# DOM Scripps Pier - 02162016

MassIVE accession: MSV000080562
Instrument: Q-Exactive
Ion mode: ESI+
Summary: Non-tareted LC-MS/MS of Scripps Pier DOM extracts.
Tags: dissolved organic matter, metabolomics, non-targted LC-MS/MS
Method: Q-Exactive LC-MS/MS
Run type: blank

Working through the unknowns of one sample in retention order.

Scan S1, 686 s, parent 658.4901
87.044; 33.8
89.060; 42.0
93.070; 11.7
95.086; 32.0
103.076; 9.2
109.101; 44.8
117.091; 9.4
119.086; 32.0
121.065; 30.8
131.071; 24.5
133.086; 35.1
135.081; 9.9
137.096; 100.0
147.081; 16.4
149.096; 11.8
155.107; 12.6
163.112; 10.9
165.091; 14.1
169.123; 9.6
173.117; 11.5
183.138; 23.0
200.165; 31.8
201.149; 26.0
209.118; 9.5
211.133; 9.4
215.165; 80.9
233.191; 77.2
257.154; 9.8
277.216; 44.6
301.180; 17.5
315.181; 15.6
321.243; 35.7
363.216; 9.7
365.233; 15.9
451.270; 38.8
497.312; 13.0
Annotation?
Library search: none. Ranked ion formulas (unconfirmed): C36H68NO9+ (score 0.62, explains 92%). Top candidate: [M+NH4]+ of C36H64O9. Assuming C36H68NO9+: fragments: 215.165 C12H23O3+, 137.096 C9H13O+.

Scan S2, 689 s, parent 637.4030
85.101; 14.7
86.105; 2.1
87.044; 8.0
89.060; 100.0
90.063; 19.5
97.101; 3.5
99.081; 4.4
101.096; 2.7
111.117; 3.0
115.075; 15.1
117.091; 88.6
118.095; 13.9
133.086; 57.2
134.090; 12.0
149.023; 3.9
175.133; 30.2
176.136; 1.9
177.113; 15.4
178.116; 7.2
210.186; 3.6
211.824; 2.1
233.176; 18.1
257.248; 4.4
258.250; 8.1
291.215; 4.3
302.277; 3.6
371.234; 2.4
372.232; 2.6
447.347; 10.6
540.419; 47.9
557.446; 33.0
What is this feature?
Tentatively CCCCCCCCCCCCOCCOCCOCCOCCOCCOCCOCCOCCOS(=O)(=O)O or a related isomer (C28H58O12S, [M+NH4]+). What was isolated is the M+1 isotope of that ion. Estimated probability 0.64.

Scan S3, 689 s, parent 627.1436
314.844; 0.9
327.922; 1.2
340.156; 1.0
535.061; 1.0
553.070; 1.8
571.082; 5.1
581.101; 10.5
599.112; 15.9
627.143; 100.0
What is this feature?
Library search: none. Ranked ion formulas (unconfirmed): C25H31N4O11S2+ (score 0.15, explains 94%). Precursor loses C2H4 to 599.112, C2H6O to 581.101, C4H8 to 571.082.

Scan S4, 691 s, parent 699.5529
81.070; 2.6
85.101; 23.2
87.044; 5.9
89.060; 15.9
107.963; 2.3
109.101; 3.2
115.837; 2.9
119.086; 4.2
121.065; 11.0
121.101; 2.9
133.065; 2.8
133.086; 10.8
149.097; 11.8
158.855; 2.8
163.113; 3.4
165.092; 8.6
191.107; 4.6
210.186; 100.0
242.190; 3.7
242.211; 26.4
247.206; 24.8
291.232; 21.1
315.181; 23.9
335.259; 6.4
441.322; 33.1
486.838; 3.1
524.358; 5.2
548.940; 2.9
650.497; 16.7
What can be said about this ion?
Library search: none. Ranked ion formulas (unconfirmed): C39H75N2O8+ (score 0.55, explains 89%). Assuming C39H75N2O8+: assigned ions: 441.322 C25H45O6+, 315.181 C16H27O6+, 247.206 C17H27O+, 242.211 C14H28NO2+, 210.186 C13H24NO+, 85.101 C6H13+.

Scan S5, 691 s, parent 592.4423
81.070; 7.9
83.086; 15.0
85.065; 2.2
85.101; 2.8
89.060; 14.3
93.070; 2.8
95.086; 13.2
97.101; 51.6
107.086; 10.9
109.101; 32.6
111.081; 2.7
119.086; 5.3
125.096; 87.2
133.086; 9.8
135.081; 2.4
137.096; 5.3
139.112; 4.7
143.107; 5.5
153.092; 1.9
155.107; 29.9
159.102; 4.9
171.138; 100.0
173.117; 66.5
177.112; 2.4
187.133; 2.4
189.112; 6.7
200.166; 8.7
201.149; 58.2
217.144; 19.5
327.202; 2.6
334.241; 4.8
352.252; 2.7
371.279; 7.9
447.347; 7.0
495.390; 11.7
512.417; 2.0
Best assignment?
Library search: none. Ranked ion formulas (unconfirmed): C31H62NO9+ (score 0.79, explains 97%). Fragments with one fitting formula: 173.117 C9H17O3+, 171.138 C10H19O2+, 155.107 C9H15O2+, 125.096 C8H13O+, 109.101 C8H13+, 97.101 C7H13+, 89.060 C4H9O2+, 83.086 C6H11+.

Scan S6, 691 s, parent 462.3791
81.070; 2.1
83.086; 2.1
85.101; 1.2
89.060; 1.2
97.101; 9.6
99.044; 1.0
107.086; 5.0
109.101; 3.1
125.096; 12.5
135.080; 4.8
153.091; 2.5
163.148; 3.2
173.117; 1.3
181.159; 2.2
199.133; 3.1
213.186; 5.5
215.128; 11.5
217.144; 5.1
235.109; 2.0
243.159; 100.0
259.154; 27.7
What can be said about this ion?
Tentative composition C25H52NO6+. This ion alone may not settle the call. Estimated probability 0.63.

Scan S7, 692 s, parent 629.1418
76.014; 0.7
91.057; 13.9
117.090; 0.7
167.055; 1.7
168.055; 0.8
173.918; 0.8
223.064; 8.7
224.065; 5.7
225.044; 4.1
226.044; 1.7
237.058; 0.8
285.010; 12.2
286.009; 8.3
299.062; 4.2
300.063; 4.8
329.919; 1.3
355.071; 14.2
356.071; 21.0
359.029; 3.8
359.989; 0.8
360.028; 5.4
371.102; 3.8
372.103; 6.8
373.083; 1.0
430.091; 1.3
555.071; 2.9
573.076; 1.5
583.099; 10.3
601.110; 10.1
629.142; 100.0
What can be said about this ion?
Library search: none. Formula: undetermined. Precursor loses C2H4 to 601.110, C2H6O to 583.099.

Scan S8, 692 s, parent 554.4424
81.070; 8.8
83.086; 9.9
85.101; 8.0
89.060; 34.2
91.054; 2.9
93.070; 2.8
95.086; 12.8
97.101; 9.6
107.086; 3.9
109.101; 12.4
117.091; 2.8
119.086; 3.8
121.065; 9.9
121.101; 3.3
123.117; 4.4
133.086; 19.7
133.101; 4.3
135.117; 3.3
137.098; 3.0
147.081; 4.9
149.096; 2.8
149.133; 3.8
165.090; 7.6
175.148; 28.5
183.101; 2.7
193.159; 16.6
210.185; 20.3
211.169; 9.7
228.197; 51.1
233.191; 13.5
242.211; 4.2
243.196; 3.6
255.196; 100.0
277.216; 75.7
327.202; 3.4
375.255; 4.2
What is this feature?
Peaks explained: 277.216 C18H29O2+, 255.196 C15H27O3+. Tentative composition C32H60NO6+. Estimated probability 0.79.

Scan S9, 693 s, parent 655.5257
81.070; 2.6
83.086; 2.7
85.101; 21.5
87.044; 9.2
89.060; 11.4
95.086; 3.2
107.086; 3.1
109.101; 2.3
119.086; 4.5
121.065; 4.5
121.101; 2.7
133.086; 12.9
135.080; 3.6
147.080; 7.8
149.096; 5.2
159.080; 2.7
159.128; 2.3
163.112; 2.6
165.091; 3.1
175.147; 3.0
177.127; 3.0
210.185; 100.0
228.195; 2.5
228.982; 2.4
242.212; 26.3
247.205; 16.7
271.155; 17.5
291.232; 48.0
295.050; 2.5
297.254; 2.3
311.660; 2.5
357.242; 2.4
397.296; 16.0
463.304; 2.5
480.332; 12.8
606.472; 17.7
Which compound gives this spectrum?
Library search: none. Formula: undetermined. Fragments with one fitting formula: 149.096 C10H13O+, 133.086 C6H13O3+, 89.060 C4H9O2+, 87.044 C4H7O2+, 85.101 C6H13+.

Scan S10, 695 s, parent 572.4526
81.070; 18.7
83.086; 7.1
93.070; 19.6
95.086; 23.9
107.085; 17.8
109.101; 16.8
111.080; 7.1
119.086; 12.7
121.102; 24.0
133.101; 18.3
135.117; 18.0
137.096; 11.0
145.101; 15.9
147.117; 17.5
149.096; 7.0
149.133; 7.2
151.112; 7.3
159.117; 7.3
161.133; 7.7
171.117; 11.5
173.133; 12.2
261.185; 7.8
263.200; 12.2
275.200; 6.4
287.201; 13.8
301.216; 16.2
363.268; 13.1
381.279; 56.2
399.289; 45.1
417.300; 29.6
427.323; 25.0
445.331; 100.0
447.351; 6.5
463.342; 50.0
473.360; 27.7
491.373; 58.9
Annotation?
Tentative composition C32H62NO7+. This ion alone may not settle the call.

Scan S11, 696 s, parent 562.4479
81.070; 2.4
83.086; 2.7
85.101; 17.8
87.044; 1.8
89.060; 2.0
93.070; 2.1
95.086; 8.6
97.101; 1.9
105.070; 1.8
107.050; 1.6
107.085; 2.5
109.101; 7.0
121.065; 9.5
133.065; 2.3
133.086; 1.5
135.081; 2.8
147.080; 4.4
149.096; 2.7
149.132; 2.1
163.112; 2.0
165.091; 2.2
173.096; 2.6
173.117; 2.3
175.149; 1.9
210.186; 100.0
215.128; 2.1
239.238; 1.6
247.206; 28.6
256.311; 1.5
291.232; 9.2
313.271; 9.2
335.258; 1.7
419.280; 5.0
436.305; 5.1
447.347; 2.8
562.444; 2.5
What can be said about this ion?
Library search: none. Ranked ion formulas (unconfirmed): C34H60NO5+ (score 0.90, explains 92%). Assuming C34H60NO5+: assigned ions: 247.206 C17H27O+, 210.186 C13H24NO+, 85.101 C6H13+.

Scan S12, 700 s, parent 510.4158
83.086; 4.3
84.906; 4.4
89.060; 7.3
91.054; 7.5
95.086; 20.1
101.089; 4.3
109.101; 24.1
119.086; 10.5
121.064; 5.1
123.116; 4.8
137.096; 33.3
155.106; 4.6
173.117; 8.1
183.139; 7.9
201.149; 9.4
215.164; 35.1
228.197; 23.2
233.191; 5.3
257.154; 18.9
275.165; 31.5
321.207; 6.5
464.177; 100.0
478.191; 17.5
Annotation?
Tentative composition C30H56NO5+. This ion alone may not settle the call. Estimated probability 0.63.

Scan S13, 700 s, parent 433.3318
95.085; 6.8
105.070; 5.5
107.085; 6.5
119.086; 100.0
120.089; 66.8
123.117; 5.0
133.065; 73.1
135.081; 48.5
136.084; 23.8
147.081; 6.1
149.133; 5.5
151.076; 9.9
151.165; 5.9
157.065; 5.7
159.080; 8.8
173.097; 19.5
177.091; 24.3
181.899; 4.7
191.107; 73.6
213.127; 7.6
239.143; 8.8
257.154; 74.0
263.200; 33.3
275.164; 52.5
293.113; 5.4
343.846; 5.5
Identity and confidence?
Assigned ions: 191.107 C12H15O2+, 133.065 C9H9O+, 119.086 C9H11+. Tentative composition C27H45O4+. Estimated probability 0.77.

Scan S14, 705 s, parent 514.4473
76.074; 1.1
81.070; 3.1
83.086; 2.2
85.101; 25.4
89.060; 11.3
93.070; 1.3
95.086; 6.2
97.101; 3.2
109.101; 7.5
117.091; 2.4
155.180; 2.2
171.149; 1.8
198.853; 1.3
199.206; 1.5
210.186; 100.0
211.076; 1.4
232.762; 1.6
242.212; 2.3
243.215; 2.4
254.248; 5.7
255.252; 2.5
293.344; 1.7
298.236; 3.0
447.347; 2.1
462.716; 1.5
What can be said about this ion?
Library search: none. Ranked ion formulas (unconfirmed): C30H60NO5+ (score 0.82, explains 78%). Assuming C30H60NO5+: main product ions: 210.186 C13H24NO+, 109.101 C8H13+, 95.086 C7H11+, 85.101 C6H13+.

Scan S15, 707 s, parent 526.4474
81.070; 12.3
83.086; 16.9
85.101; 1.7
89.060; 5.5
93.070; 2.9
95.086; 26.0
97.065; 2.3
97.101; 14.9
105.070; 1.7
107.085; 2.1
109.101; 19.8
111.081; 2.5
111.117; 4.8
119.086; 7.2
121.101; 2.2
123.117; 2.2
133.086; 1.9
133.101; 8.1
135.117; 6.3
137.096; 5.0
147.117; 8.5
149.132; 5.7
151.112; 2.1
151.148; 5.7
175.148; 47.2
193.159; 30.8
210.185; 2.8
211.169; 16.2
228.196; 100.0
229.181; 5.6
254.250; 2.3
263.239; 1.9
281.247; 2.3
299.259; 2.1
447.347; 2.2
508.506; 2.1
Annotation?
Tentative composition C31H60NO5+. A better scan would help confirm this. Estimated probability 0.76.

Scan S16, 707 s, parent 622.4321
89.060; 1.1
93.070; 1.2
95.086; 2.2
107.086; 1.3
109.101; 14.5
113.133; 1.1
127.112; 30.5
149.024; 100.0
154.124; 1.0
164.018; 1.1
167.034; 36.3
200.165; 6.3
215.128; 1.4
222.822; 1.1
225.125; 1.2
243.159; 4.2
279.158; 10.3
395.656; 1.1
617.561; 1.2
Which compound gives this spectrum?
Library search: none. Formula: undetermined. Fragments with one fitting formula: 127.112 C8H15O+, 109.101 C8H13+.
